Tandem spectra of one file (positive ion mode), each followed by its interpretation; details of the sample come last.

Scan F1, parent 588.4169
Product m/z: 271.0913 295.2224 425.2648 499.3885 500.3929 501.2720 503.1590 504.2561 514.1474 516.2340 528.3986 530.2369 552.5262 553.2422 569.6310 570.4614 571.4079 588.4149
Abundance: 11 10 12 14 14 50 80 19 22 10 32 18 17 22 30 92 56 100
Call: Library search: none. Formula: undetermined. Precursor loses C2H4O2 to 528.3986. Retention time: 11.5 min.

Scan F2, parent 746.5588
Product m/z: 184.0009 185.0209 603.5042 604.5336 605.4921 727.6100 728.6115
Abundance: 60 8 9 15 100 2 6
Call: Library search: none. Tentative formulas, best first: C41H82NO6P2+ 0.61. Retention time: 21.2 min.

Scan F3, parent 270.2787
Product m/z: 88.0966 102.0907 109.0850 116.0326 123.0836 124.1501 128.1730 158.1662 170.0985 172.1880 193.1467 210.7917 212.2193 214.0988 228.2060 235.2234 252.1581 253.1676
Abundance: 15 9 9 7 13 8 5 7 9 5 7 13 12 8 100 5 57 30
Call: Ion formula probably C17H36NO+. Much of the strong signal is not assigned to this ion. Retention time: 9.9 min.

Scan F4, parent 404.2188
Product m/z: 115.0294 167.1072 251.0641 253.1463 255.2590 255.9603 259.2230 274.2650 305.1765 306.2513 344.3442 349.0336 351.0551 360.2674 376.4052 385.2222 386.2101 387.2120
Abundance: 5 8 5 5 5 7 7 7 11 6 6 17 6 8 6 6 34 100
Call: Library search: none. Formula: undetermined. Precursor loses H2O to 386.2101. Small ions: 167.1072 C10H15O2+. Retention time: 4.6 min.

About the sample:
Sample origin: Homo sapiens
Acquired on: LTQ Velos ETD
Sample: clinical group: undiagnosed disease network participant (proband or relative); method: LC-MS/MS lipidomics positive mode; material: blood plasma
Study: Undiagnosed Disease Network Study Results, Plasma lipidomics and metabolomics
